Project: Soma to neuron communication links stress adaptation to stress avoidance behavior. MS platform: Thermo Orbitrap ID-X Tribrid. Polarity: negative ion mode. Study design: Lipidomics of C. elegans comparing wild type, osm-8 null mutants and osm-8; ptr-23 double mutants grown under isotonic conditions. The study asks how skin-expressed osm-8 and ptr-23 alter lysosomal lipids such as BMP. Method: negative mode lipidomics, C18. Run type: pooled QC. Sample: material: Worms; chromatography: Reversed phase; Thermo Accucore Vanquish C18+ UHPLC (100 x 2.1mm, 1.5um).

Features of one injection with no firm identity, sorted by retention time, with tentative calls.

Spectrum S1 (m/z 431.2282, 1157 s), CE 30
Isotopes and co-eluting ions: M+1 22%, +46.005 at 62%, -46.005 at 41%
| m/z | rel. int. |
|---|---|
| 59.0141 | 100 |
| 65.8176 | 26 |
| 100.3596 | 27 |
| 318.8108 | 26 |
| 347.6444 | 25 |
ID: The ion is C21H35O9-. A better scan would help confirm this. Much of the strong signal is not assigned to this ion.

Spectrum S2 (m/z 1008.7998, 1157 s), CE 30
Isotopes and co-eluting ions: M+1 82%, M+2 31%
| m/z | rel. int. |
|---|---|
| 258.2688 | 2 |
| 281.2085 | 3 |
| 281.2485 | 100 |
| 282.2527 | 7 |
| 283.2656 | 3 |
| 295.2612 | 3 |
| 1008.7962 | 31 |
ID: C59H111NO9P-; most likely C59H112NO9P as [M-H]-. No structure assigned. Confidence 0.71.
Assigned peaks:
- 281.2485 C18H33O2-
- 1008.7962 C59H111NO9P- precursor
Candidates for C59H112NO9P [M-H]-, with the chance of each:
- CCCCCCCCC=CCCCCCCCC(=O)OCC(COP(=O)(O)OCCNC(=O)CCCCCCCCCCCCCCCCC)OC(=O)CCCCCCCC=CCCCCCCCC, p=20%
- something else, p=80%

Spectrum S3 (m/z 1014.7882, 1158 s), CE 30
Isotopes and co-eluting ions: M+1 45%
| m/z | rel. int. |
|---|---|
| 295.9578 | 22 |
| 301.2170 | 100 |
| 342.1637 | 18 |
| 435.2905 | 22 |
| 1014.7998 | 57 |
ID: C61H109NO8P-; most likely C61H110NO8P as [M-H]-. No structure assigned. Confidence 0.72.
Assigned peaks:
- 301.2170 C20H29O2-
- 435.2905 C29H39O3-
- 1014.7998 C61H109NO8P- precursor
Candidates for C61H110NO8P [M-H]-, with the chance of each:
- CCC=CCC=CCC=CCC=CCC=CCCCC(=O)OC(COC=CCCCCCCCCCCCCCCCCCCCCCCCCCCCC)COP(=O)(O)OCCNC(=O)CCCCC, p=9%
- CCC=CCC=CCC=CCC=CCC=CCCCC(=O)OC(COC=CCCCCCCCCCCCCCCCCCCCCCCCCCC)COP(=O)(O)OCCNC(=O)CCCCCCC, p=8%
- CCC=CCC=CCC=CCC=CCC=CCCCC(=O)OC(COC=CCCCCCCCCCCCCCCCCCCCCCC)COP(=O)(O)OCCNC(=O)CCCCCCCCCCC, p=7%
- CCC=CCC=CCC=CCC=CCC=CCCCC(=O)OC(COC=CCCCCCCCCCCCCCCCCCCCC)COP(=O)(O)OCCNC(=O)CCCCCCCCCCCCC, p=7%
- CCC=CCC=CCC=CCC=CCC=CCCCC(=O)OC(COC=CCCCCCCCCCCCCCCCCCCCCCCCC)COP(=O)(O)OCCNC(=O)CCCCCCCCC, p=5%
- something else, p=64%

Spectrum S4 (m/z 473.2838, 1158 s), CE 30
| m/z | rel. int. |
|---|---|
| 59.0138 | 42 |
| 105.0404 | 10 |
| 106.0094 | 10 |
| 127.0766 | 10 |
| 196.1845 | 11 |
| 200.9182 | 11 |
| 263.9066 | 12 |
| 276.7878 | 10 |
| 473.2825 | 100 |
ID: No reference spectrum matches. Ranked ion formulas (unconfirmed): C27H41N2O3S-, score 0.15. The spectrum may be mixed.

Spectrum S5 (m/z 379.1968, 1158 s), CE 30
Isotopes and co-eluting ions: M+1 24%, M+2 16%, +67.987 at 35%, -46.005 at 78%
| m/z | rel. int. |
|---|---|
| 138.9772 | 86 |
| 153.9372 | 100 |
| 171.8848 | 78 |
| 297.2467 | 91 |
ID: Tentative composition C17H31O9-. A better scan would help confirm this. Much of the strong signal is not assigned to this ion.

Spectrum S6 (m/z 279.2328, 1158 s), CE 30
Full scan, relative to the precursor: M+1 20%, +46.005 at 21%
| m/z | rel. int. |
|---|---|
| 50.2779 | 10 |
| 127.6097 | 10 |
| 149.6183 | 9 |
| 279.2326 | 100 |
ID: Tentative composition C18H31O2-. Possibly formed in the source.

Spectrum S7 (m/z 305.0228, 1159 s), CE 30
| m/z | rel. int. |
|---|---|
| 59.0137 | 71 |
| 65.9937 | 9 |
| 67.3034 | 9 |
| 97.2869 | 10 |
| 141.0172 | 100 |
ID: Likely salt cluster ion: C8H12O8Na3-. A better scan would help confirm this. Confidence 0.95. The spectrum may be mixed.

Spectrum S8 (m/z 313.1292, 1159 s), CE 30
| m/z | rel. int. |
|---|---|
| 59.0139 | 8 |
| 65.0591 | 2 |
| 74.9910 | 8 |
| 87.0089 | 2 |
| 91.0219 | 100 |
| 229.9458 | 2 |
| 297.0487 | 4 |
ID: Tentative composition C15H21O7-. This ion alone may not settle the call. Much of the strong signal is not assigned to this ion. The spectrum may be mixed.
